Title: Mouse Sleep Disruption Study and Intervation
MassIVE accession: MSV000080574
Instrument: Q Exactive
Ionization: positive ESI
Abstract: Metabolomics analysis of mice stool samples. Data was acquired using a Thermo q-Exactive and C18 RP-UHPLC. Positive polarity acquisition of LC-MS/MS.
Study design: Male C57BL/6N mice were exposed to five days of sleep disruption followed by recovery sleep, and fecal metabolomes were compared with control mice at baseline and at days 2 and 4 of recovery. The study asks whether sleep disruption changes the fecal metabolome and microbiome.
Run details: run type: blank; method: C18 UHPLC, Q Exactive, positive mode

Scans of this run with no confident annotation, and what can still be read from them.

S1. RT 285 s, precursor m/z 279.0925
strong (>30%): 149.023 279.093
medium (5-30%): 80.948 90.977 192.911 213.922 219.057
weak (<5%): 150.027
Ion formula probably C18H16OP+. Much of the strong signal is not assigned to this ion.

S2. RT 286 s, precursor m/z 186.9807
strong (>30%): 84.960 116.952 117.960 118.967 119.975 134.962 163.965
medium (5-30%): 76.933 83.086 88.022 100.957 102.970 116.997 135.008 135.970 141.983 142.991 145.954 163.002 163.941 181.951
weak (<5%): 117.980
Likely inorganic or metal-containing ion.

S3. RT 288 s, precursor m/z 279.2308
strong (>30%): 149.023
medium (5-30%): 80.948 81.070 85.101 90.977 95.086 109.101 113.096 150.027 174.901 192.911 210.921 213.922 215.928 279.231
Ion formula C18H31O2+; adduct and structure open. This scan alone may not settle the call. Much of the strong signal is not assigned to this ion.

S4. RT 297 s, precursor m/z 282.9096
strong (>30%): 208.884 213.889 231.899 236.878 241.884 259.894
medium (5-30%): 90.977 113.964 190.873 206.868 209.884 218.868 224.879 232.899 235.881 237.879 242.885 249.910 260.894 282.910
Likely inorganic or metal-containing ion.

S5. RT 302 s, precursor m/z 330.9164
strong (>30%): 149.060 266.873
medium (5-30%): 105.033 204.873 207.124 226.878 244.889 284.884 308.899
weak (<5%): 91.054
Likely inorganic or metal-containing ion.

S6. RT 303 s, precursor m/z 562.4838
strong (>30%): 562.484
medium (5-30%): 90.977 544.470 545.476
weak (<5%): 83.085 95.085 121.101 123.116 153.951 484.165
Ion formula probably C35H64NO4+.
Assigned peaks: 83.085: C6H11+; 95.085: C7H11+; 121.101: C9H13+; 123.116: C9H15+; 544.470: C35H62NO3+ (loss of H2O); 562.484: precursor

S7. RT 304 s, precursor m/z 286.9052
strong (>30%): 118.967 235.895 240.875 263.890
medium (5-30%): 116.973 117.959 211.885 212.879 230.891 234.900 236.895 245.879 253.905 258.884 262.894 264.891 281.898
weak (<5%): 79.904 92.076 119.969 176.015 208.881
Likely inorganic or metal-containing ion.

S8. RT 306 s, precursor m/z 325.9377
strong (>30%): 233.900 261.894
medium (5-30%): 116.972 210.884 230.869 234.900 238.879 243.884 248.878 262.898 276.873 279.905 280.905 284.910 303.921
Likely inorganic or metal-containing ion.

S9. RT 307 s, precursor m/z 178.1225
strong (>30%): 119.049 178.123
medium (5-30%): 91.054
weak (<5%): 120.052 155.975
Ion formula C11H16NO+; adduct and structure open. This scan alone may not settle the call.
Assigned peaks: 91.054: C7H7+ (loss of C4H9NO); 119.049: C8H7O+ (loss of C3H9N); 178.123: precursor

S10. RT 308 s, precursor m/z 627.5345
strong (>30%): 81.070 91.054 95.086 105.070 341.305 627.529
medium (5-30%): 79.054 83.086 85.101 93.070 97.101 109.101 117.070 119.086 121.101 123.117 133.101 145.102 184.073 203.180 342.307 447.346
Ion formula probably C41H71O4+.
Assigned peaks: 79.054: C6H7+; 81.070: C6H9+; 83.086: C6H11+; 85.101: C6H13+; 91.054: C7H7+; 93.070: C7H9+; 95.086: C7H11+; 97.101: C7H13+; 105.070: C8H9+; 109.101: C8H13+; 117.070: C9H9+; 119.086: C9H11+; 121.101: C9H13+; 123.117: C9H15+; 133.101: C10H13+; 145.102: C11H13+; 203.180: C15H23+; 341.305: C21H41O3+; 447.346: C28H47O4+; 627.529: precursor
